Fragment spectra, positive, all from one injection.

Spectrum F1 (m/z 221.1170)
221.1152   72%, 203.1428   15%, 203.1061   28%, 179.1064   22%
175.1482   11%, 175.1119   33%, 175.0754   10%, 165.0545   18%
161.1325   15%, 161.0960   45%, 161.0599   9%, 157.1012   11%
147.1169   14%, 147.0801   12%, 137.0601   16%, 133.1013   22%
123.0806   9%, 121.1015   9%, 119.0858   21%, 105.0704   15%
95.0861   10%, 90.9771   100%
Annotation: Neutral losses: H2O to 203.1061, C2H2O to 179.1064, CH2O2 to 175.1119, C4H8 to 165.0545. By mass alone: 161.1325 C12H17+, 157.1012 C12H13+, 147.1169 C11H15+, 147.0801 C10H11O+, 137.0601 C8H9O2+, 119.0858 C9H11+, 105.0704 C8H9+, 95.0861 C7H11+. RT 842 s.

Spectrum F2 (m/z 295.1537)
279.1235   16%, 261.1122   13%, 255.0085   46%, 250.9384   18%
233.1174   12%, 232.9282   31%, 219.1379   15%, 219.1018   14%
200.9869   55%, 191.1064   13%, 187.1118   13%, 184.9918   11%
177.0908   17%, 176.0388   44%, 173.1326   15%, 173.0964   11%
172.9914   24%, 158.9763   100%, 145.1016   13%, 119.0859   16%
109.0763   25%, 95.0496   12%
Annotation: Reads as calcium adduct ion (CaC11H26N3O2Na+). RT 844 s.

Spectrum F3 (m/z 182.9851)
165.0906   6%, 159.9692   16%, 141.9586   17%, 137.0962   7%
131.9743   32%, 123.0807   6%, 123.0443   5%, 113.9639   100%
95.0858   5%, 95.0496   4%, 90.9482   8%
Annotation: Likely inorganic or metal-containing ion. A better scan would help confirm this. RT 867 s.

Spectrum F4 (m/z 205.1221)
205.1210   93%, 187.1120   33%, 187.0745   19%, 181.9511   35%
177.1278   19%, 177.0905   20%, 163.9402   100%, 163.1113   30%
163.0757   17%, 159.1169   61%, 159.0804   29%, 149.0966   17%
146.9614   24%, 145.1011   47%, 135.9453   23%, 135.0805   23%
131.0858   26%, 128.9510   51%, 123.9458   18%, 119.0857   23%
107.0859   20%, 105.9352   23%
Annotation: Composition C13H17O2+; not identified further. A better scan would help confirm this. RT 843 s.
Assigned peaks: 107.0859 C8H11+; 119.0857 C9H11+; 131.0858 C10H11+; 159.0804 C11H11O+; 163.0757 C10H11O2+; 163.1113 C11H15O+; 177.0905 C11H13O2+; 177.1278 C12H17O+; 187.1120 C13H15O+; 205.1210 C13H17O2+ precursor

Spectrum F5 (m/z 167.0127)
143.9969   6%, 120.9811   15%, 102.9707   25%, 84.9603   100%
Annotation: Likely inorganic or metal-containing ion. RT 886 s.

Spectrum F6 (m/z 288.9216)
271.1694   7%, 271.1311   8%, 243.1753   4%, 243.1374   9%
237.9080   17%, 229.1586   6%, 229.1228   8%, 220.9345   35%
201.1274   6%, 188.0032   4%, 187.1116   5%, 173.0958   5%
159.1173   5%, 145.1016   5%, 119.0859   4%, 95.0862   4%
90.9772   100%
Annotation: Likely inorganic or metal-containing ion. A better scan would help confirm this. RT 852 s.

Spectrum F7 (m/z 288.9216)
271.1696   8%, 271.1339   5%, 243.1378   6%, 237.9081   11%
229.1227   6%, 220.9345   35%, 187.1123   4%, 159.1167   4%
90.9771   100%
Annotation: Likely inorganic or metal-containing ion. A better scan would help confirm this. RT 889 s.

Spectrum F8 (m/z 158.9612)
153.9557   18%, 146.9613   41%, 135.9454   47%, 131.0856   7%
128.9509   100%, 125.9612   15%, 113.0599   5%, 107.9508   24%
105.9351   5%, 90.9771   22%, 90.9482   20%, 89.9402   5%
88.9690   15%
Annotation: Likely inorganic or metal-containing ion. RT 868 s.

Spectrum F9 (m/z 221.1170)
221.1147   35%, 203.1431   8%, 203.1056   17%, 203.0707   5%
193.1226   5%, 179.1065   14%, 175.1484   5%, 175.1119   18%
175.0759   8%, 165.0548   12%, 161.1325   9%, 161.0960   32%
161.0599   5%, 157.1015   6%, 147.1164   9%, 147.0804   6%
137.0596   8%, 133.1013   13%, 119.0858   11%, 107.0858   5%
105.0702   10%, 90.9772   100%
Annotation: Composition C13H17O3+; not identified further. RT 888 s.

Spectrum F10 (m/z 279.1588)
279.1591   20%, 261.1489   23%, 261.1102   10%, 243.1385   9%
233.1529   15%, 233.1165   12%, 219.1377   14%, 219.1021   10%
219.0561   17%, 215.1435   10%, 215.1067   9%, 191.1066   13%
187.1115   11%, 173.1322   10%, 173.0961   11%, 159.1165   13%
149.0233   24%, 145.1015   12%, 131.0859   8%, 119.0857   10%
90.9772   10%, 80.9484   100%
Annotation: Ion C16H23O4+, likely [M+H]+ of C16H22O4; structure open. RT 866 s.
Assigned peaks: 119.0857 C9H11+; 131.0859 C10H11+; 149.0233 C8H5O3+; 173.1322 C13H17+; 187.1115 C13H15O+; 191.1066 C12H15O2+; 215.1067 C14H15O2+; 215.1435 C15H19O+; 219.1021 C13H15O3+; 219.1377 C14H19O2+; 233.1165 C14H17O3+; 233.1529 C15H21O2+; 243.1385 C16H19O2+; 261.1489 C16H21O3+; 279.1591 C16H23O4+ precursor

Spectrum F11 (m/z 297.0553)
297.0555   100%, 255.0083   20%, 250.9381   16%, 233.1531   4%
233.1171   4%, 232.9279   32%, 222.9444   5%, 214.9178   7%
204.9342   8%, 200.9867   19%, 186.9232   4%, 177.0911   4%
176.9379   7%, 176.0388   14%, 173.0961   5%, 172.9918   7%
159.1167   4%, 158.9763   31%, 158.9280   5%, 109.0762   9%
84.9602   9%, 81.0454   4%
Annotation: Tentatively imazalil, C=CCOC(Cn1ccnc1)c1ccc(Cl)cc1Cl (C14H14Cl2N2O, [M+H]+). RT 892 s.
Candidates for C14H14Cl2N2O [M+H]+, with the chance of each: 0.63 imazalil, C=CCOC(Cn1ccnc1)c1ccc(Cl)cc1Cl; 0.37 not listed
Assigned peaks: 81.0454 C4H5N2+; 84.9602 CH3Cl2+; 109.0762 C6H9N2+; 158.9763 C7H5Cl2+; 172.9918 C8H7Cl2+; 176.0388 C11H9Cl+•; 200.9867 C9H7Cl2O+; 255.0083 C11H9Cl2N2O+; 297.0555 C14H15Cl2N2O+ precursor

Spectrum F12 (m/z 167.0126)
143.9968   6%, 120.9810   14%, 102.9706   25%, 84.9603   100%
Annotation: Likely inorganic or metal-containing ion. RT 865 s.

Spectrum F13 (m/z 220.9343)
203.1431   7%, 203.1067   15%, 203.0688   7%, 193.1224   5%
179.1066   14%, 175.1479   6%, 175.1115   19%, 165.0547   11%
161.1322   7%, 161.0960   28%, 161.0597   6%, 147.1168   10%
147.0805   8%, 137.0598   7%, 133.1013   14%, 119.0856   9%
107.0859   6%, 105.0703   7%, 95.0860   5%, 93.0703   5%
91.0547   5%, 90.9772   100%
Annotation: Unassigned. RT 890 s.

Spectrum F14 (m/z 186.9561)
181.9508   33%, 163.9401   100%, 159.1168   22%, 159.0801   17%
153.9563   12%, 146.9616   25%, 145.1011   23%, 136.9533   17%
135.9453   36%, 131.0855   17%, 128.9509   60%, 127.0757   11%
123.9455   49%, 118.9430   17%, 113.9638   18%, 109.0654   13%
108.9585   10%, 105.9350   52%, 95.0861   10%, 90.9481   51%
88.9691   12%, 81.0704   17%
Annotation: Likely inorganic or metal-containing ion. RT 843 s.

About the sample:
Source given for the study: environmental samples
Acquired on: Q Exactive
Preparation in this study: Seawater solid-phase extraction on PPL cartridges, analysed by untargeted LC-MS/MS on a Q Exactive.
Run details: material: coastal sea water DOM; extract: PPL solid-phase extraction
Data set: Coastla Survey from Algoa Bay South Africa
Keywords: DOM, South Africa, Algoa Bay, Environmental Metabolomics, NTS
